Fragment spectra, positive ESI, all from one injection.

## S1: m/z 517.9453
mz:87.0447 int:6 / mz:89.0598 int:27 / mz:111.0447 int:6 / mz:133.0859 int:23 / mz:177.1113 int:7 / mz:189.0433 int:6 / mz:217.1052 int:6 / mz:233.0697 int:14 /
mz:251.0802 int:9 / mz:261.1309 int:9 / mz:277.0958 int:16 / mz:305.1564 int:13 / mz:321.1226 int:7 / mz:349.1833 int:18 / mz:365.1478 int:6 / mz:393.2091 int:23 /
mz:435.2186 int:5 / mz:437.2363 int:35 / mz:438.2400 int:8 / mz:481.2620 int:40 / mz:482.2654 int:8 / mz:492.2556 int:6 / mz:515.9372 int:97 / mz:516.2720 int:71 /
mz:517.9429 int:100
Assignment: Low-mass fragments fit 111.0447 C6H7O2+, 89.0598 C4H9O2+, 87.0447 C4H7O2+. It comes off at 277 s.

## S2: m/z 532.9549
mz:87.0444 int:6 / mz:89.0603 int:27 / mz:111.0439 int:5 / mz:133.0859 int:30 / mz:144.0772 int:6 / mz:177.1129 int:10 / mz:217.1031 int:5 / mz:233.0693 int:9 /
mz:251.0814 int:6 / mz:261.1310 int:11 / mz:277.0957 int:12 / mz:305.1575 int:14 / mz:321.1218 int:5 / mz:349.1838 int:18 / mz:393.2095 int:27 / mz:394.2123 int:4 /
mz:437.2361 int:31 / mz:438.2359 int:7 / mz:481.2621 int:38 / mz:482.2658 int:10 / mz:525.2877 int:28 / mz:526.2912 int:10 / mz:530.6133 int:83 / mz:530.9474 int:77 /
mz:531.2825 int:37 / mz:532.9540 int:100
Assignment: Low-mass fragments fit 89.0603 C4H9O2+, 87.0444 C4H7O2+. It comes off at 279 s.

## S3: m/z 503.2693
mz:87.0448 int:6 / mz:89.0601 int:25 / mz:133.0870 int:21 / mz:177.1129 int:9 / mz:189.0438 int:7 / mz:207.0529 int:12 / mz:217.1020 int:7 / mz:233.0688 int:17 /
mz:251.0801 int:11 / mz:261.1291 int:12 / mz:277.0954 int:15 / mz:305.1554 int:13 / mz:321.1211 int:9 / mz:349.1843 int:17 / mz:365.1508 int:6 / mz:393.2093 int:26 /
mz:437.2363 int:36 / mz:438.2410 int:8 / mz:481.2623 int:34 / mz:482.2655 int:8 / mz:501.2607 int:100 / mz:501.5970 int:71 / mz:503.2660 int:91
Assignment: Low-mass fragments fit 89.0601 C4H9O2+, 87.0448 C4H7O2+. It comes off at 275 s.

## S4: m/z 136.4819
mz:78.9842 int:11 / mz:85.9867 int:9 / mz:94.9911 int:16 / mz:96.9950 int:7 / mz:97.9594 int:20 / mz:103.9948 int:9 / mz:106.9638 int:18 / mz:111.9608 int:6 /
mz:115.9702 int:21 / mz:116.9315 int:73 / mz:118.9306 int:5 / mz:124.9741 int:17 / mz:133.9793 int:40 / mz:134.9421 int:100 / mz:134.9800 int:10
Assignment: Reads as inorganic or metal-containing ion. It comes off at 140 s.

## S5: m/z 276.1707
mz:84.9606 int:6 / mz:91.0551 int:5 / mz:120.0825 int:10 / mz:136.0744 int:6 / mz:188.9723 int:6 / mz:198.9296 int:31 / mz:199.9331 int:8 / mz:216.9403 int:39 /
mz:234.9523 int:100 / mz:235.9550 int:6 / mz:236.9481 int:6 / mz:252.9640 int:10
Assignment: Composition C15H22N3O2+; not identified further. A better scan would help confirm this. Much of the strong signal is not assigned to this ion. It comes off at 180 s.

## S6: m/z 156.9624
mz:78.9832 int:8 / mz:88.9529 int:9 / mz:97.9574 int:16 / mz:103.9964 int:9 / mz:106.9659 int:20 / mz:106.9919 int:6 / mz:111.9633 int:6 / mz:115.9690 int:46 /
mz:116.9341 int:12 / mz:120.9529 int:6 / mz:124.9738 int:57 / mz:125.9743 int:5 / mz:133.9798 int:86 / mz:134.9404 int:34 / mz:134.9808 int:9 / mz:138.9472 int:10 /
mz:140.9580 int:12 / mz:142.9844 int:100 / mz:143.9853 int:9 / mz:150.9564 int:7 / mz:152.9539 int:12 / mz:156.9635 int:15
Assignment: Reads as inorganic or metal-containing ion. It comes off at 99 s.

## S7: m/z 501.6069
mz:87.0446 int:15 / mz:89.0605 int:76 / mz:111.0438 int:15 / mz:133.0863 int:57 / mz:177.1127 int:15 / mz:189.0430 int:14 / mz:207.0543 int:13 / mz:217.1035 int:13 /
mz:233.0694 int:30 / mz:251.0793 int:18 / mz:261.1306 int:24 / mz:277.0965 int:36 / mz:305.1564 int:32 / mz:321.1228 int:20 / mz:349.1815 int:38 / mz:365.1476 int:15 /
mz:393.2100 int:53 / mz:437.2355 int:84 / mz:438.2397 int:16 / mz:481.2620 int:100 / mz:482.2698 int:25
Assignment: Low-mass fragments fit 89.0605 C4H9O2+, 87.0446 C4H7O2+. It comes off at 276 s.

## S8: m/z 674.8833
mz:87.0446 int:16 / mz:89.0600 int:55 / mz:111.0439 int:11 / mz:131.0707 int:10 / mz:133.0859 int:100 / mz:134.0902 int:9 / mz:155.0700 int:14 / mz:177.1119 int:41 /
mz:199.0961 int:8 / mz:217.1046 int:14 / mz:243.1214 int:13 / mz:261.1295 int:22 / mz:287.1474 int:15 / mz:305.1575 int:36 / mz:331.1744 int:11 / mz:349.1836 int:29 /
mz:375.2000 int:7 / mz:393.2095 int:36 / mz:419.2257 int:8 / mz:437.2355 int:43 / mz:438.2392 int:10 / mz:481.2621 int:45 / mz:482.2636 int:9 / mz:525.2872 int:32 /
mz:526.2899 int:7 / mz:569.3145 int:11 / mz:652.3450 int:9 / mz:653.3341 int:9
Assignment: Low-mass fragments fit 89.0600 C4H9O2+, 87.0446 C4H7O2+. It comes off at 269 s.

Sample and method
Source: Mus musculus
MS platform: maXis
Preparation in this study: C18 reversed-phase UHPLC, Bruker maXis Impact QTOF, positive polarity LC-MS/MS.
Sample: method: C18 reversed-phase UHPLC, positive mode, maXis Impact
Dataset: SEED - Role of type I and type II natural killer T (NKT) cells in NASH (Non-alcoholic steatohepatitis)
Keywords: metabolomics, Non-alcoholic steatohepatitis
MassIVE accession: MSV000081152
